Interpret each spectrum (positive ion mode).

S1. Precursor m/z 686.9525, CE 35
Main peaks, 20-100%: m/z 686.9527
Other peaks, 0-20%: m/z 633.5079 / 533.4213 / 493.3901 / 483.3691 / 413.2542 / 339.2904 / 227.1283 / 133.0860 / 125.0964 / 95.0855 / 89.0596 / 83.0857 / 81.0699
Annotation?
By mass alone: 125.0964 C8H13O+, 95.0855 C7H11+, 89.0596 C4H9O2+, 83.0857 C6H11+, 81.0699 C6H9+. Often a marker: 89.0596 (polyethylene glycol unit); isomers are possible. tR 3.8 min.

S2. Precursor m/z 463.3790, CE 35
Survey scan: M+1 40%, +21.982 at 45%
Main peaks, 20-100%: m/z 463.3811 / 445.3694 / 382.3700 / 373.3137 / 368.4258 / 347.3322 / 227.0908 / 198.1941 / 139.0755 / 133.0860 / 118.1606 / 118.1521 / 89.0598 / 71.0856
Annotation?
Tentative composition C29H51O4+. (p = 0.66). tR 3.9 min.
Peaks:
  m/z 463.3811 precursor
  m/z 445.3694 C29H49O3+
  m/z 347.3322 C24H43O+
  m/z 139.0755 C8H11O2+
  m/z 71.0856 C5H11+

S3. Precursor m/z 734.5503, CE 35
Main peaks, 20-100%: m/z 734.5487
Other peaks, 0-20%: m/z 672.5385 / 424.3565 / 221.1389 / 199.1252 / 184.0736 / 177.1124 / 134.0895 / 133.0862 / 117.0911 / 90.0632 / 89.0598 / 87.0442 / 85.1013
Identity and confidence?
By mass alone: 117.0911 C6H13O2+, 89.0598 C4H9O2+, 87.0442 C4H7O2+, 85.1013 C6H13+. Often a marker: 89.0598 (polyethylene glycol unit); isomers are possible. The spectrum may be mixed. tR 3.9 min.

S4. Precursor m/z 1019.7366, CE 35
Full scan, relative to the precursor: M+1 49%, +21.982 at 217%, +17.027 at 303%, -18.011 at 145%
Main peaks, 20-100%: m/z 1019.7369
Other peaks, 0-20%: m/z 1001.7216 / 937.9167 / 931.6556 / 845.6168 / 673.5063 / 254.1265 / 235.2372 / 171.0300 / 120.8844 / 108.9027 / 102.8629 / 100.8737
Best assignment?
Tentatively CC(C)CCCC(C)C1CCC2C3CC=C4CC(OP(=O)(O)OCCN)CCC4(C)C3CCC12C or a related isomer (C29H52NO4P, [2M+H]+). Another ion of the same compound would help confirm this. (p = 0.53). tR 3.8 min.
Peaks:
  m/z 1019.7369 precursor
  m/z 1001.7216 C58H103N2O7P2+
  m/z 931.6556 C54H95NO7P2+•
  m/z 254.1265 C12H18N2O4+•

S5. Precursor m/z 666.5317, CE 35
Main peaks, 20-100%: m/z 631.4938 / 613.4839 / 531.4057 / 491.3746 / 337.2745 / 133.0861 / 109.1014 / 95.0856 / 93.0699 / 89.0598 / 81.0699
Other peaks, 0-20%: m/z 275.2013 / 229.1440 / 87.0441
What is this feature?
Tentative composition C39H72NO7+. (p = 0.69) The spectrum may be mixed. tR 3.9 min.
Peaks:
  m/z 631.4938 C39H67O6+
  m/z 613.4839 C39H65O5+
  m/z 491.3746 C30H51O5+
  m/z 337.2745 C21H37O3+
  m/z 275.2013 C18H27O2+
  m/z 229.1440 C12H21O4+
  m/z 109.1014 C8H13+
  m/z 95.0856 C7H11+
  m/z 93.0699 C7H9+
  m/z 87.0441 C4H7O2+
  m/z 81.0699 C6H9+

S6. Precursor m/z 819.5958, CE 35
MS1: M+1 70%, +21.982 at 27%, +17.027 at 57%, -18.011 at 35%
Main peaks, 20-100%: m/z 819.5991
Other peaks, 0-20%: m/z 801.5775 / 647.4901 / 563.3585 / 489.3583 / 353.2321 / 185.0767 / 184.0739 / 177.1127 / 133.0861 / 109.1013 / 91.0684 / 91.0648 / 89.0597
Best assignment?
By mass alone: 109.1013 C8H13+, 89.0597 C4H9O2+. Often a marker: 89.0597 (polyethylene glycol unit); isomers are possible. tR 3.9 min.

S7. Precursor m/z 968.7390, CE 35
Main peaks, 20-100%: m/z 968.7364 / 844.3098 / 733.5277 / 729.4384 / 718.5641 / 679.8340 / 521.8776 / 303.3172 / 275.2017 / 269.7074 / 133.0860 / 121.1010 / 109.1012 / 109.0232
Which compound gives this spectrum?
By mass alone: 121.1010 C9H13+, 109.1012 C8H13+. The spectrum may be mixed. tR 3.8 min.

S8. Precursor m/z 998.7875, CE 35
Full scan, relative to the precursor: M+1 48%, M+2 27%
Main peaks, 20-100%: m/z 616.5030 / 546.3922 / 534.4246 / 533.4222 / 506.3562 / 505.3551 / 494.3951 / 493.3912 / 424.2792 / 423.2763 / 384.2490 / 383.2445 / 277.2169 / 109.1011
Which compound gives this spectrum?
By mass alone: 109.1011 C8H13+. tR 3.9 min.

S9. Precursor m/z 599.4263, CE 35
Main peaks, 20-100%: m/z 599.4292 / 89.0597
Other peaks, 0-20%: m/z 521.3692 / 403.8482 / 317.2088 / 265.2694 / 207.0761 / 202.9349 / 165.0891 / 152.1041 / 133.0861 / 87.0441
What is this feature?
By mass alone: 89.0597 C4H9O2+, 87.0441 C4H7O2+. Often a marker: 89.0597 (polyethylene glycol unit); isomers are possible. The spectrum may be mixed. tR 3.9 min.

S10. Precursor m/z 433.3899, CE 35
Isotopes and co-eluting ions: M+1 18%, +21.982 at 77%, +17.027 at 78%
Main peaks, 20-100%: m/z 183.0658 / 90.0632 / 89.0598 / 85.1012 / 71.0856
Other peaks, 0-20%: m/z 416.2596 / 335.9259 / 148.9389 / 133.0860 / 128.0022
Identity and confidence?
Tentative composition C25H53O5+. This scan alone may not settle the call. (p = 0.72). tR 3.9 min.
Possible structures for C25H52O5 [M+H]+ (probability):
  11% 2-[2-[2-(2-heptadecoxyethoxy)ethoxy]ethoxy]ethanol, CCCCCCCCCCCCCCCCCOCCOCCOCCOCCO
  4% 1-[2-[2-[2-(2-pentoxyethoxy)ethoxy]ethoxy]ethoxy]dodecane, CCCCCCCCCCCCOCCOCCOCCOCCOCCCCC
  85% other
Peaks:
  m/z 85.1012 C6H13+
  m/z 71.0856 C5H11+

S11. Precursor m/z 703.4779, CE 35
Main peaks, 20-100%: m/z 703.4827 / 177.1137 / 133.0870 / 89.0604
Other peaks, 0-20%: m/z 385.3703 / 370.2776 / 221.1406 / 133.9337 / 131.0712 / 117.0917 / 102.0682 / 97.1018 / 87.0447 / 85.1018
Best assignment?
By mass alone: 117.0917 C6H13O2+, 97.1018 C7H13+, 89.0604 C4H9O2+, 87.0447 C4H7O2+, 85.1018 C6H13+. Often a marker: 89.0604 (polyethylene glycol unit); isomers are possible. The spectrum may be mixed. tR 3.8 min.

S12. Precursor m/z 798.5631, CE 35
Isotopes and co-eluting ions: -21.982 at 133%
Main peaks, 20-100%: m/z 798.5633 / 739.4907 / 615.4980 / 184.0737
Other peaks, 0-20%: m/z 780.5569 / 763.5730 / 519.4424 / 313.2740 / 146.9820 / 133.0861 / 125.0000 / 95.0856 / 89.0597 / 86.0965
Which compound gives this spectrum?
Neutral losses: C3H9N to 739.4907. By mass alone: 86.0965 C5H12N+. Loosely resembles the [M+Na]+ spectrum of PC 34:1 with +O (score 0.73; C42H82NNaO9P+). tR 3.8 min.

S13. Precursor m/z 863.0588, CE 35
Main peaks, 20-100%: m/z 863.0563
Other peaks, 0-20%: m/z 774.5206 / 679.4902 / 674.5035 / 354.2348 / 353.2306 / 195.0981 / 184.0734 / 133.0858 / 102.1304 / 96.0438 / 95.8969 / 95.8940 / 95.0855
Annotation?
By mass alone: 95.0855 C7H11+. The spectrum may be mixed. tR 3.8 min.

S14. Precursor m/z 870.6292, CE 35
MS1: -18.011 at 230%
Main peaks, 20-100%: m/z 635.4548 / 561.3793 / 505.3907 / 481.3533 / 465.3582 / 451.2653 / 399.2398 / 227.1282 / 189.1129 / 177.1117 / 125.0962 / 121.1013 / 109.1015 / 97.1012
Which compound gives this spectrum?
By mass alone: 125.0962 C8H13O+, 121.1013 C9H13+, 109.1015 C8H13+, 97.1012 C7H13+. tR 3.9 min.

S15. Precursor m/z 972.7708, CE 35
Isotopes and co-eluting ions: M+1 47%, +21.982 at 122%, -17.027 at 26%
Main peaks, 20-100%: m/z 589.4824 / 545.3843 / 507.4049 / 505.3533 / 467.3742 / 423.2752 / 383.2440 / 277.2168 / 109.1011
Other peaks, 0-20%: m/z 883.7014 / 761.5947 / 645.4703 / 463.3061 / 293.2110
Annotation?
By mass alone: 109.1011 C8H13+. tR 3.8 min.

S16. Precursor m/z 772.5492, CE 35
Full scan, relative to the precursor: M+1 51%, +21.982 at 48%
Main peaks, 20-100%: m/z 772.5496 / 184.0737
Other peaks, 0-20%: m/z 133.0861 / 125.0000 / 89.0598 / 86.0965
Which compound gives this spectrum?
Likely the lipid PC 34:3;O (C42H78NO9P, [M+H]+). (p = 0.87). tR 3.9 min.
Peaks:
  m/z 772.5496 precursor
  m/z 184.0737 C5H15NO4P+
  m/z 125.0000 C2H6O4P+
  m/z 86.0965 C5H12N+

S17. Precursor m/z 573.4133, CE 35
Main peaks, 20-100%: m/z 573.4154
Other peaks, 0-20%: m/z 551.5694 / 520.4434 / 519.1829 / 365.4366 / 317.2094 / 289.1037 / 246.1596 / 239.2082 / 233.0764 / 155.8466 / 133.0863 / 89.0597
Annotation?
By mass alone: 89.0597 C4H9O2+. Often a marker: 89.0597 (polyethylene glycol unit); isomers are possible. The spectrum may be mixed. tR 3.8 min.

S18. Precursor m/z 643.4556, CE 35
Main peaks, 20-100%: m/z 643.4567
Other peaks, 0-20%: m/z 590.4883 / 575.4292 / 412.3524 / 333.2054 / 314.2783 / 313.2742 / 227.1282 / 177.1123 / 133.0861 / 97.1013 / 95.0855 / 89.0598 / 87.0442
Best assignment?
Tentative composition C37H64NaO7+. (p = 0.58) The spectrum may be mixed. tR 3.8 min.
Possible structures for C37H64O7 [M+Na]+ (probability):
  8% CCCCCCCCCCC(OC(C)=O)C1CCC(C2CCC(C(O)CCCCCCCCCCC3=CC(C)OC3=O)O2)O1
  5% guanacone, CCCCCCCCCCC(O)C1CCC(C2CCC(C(O)CCCCC(=O)CCCCCCCC3=CC(C)OC3=O)O2)O1
  4% CCCCCCCCCCC(O)C1CCC(C2CCC(C(O)CCCCCCCCCCC(=O)CC3=CC(C)OC3=O)O2)O1
  3% Mosinone A, CCCCCCCCCCC=CCCC(O)C1CCC(C(O)CCCCCC(=O)CCCCC2CC(CC(C)=O)C(=O)O2)O1
  80% other
Peaks:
  m/z 643.4567 precursor
  m/z 333.2054 C20H29O4+
  m/z 313.2742 C19H37O3+
  m/z 227.1282 C12H19O4+
  m/z 97.1013 C7H13+
  m/z 95.0855 C7H11+
  m/z 87.0442 C4H7O2+

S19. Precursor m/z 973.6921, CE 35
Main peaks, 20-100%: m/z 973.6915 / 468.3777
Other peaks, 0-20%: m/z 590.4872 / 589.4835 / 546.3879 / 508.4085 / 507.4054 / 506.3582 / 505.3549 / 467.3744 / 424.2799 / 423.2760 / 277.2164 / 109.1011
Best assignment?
By mass alone: 109.1011 C8H13+. The spectrum may be mixed. tR 3.8 min.

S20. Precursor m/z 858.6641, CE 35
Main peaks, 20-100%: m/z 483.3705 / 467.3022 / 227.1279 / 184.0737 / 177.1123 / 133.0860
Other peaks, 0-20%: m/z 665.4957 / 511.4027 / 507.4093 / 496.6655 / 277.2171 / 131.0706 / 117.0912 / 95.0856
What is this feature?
By mass alone: 131.0706 C6H11O3+, 117.0912 C6H13O2+, 95.0856 C7H11+. The spectrum may be mixed. tR 3.9 min.

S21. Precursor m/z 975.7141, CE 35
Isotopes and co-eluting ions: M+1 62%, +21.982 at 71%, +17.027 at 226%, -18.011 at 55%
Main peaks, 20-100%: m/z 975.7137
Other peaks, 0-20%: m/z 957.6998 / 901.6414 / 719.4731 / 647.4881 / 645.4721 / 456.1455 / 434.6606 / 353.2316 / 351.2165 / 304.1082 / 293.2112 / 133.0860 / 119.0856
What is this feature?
Neutral losses: H2O to 957.6998. By mass alone: 119.0856 C9H11+. tR 3.9 min.

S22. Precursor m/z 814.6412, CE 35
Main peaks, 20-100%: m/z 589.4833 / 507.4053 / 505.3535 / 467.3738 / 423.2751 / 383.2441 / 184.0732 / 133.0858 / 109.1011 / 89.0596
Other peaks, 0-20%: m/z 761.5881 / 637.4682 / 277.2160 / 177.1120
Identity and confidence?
By mass alone: 109.1011 C8H13+, 89.0596 C4H9O2+. Often a marker: 89.0596 (polyethylene glycol unit); isomers are possible. The spectrum may be mixed. tR 3.8 min.

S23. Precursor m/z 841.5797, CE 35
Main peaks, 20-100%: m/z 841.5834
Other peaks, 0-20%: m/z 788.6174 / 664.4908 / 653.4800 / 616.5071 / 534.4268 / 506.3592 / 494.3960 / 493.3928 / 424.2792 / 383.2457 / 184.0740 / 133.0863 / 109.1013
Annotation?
By mass alone: 109.1013 C8H13+. The spectrum may be mixed. tR 3.9 min.

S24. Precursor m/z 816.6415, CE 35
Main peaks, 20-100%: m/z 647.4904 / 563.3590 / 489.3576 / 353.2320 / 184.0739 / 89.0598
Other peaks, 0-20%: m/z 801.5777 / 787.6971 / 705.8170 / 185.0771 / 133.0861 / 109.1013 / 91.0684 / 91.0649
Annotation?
By mass alone: 109.1013 C8H13+, 89.0598 C4H9O2+. Often a marker: 89.0598 (polyethylene glycol unit); isomers are possible. The spectrum may be mixed. tR 3.8 min.

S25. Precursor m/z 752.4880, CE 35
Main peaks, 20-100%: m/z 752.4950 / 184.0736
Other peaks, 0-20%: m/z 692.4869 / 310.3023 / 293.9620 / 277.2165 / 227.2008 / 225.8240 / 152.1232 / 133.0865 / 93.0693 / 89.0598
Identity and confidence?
By mass alone: 93.0693 C7H9+, 89.0598 C4H9O2+. Often a marker: 89.0598 (polyethylene glycol unit); isomers are possible. tR 3.9 min.

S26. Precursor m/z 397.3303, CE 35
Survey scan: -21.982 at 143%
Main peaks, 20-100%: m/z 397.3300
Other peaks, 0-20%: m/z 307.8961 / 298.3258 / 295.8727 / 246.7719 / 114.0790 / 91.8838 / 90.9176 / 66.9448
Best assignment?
Tentative composition C22H46NaO4+. Another ion of the same compound would help confirm this. tR 3.8 min.

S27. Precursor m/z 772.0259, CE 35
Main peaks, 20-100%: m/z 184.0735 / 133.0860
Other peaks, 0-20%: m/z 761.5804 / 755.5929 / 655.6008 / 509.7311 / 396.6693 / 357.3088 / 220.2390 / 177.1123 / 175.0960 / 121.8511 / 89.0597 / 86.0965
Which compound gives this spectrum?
By mass alone: 89.0597 C4H9O2+, 86.0965 C5H12N+. Often a marker: 89.0597 (polyethylene glycol unit); isomers are possible. The spectrum may be mixed. tR 3.8 min.

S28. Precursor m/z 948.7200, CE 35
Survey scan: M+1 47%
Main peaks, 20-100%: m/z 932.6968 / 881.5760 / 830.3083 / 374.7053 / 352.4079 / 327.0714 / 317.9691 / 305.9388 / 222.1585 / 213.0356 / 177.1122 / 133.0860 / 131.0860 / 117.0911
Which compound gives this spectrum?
By mass alone: 131.0860 C10H11+, 117.0911 C6H13O2+. tR 3.9 min.

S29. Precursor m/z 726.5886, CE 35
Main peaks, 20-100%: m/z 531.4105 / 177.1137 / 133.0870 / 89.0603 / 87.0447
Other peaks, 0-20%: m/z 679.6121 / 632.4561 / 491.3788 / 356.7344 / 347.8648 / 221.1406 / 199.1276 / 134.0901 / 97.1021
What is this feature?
Tentative composition C42H80NO8+. (p = 0.56) The spectrum may be mixed. tR 3.9 min.
Peaks:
  m/z 97.1021 C7H13+
  m/z 87.0447 C4H7O2+

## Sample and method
Source: Homo sapiens
Acquired on: Obitrap ID-X Tribrid
This injection: time: 2-10 days (fresh, pre-placement); decomposition stage: Fresh; clinical group: deceased body donor; method: reversed-phase C18, positive ESI, lipidomics; material: tibial bone
Dataset: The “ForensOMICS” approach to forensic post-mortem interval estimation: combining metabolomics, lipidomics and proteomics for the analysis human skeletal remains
